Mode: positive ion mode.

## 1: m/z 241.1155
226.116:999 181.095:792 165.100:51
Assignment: The ion is C9H18N2NaO4+. This ion alone may not settle the call. Much of the strong signal is not assigned to this ion.

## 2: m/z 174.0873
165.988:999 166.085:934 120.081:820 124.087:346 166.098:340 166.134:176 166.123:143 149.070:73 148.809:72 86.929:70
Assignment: Fragments with one fitting formula: 124.087 C6H10N3+, 120.081 C8H10N+. Often a marker: 120.081 (phenylalanine immonium); isomers are possible. Formula: undetermined. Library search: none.

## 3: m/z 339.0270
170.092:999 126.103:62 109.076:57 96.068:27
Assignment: Fragments with one fitting formula: 126.103 C6H12N3+, 109.076 C6H9N2+. Formula: undetermined. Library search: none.

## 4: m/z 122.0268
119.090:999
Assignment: Ion formula probably C3H8NO2S+. Much of the strong signal is not assigned to this ion.

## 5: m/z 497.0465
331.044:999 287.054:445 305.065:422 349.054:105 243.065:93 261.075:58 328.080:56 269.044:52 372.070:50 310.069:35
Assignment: Ranked ion formulas (unconfirmed): C21H18ClO12+ (97% of fragment height). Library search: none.

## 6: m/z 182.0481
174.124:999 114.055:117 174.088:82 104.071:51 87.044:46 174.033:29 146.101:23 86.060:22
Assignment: Fragments with one fitting formula: 104.071 C4H10NO2+. Formula: undetermined. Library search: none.

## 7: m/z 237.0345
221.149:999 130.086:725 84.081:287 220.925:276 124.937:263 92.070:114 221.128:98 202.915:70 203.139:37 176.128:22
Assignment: Formula: undetermined. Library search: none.

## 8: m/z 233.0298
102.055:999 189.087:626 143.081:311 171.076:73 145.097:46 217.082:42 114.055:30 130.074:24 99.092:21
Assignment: Formula: undetermined. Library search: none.

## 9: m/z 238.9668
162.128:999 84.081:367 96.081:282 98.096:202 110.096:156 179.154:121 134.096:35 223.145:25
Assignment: Formula: undetermined. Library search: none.

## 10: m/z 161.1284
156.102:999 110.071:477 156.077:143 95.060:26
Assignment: Ion formula probably C7H17N2O2+. Much of the strong signal is not assigned to this ion.

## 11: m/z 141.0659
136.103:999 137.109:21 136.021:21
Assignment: Ion formula probably C6H9N2O2+. Much of the strong signal is not assigned to this ion.

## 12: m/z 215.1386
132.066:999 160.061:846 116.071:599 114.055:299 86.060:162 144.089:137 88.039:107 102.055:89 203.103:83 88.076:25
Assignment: Ion formula probably C10H19N2O3+. Likely class: Carboxylic acids and derivatives. Estimated probability 0.71.
Assigned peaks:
86.060 C4H8NO+
88.039 C3H6NO2+
102.055 C4H8NO2+
114.055 C5H8NO2+
116.071 C5H10NO2+
132.066 C5H10NO3+

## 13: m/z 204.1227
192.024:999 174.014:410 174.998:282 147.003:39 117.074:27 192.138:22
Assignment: Ion formula probably C9H18NO4+. Much of the strong signal is not assigned to this ion.

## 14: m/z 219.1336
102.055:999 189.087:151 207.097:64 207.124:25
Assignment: Ion C9H19N2O4+, likely [M+H]+ of C9H18N2O4; structure open. Estimated probability 0.80.
Assigned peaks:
102.055 C4H8NO2+
189.087 C7H13N2O4+

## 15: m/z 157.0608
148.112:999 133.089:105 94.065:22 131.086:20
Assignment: Ion formula probably C6H9N2O3+. Much of the strong signal is not assigned to this ion.

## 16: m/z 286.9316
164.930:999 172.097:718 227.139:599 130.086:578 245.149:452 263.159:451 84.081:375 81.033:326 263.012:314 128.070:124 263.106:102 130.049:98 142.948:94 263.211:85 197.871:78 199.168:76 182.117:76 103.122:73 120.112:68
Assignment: Fragments with one fitting formula: 84.081 C5H10N+. Often a marker: 84.081 (lysine or pipecolate immonium); isomers are possible. Formula: undetermined. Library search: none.

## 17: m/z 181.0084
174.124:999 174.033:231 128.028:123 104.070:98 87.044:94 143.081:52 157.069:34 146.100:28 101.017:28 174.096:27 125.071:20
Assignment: Formula: undetermined. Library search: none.

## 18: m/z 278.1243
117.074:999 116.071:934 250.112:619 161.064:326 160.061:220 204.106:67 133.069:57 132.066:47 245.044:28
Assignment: Mass differences fit C6H10O5 to 116.071. Fragments with one fitting formula: 116.071 C5H10NO2+. Formula: undetermined. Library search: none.

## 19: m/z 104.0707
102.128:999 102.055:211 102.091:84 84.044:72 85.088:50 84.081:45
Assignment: Ion formula probably C4H10NO2+. Much of the strong signal is not assigned to this ion.
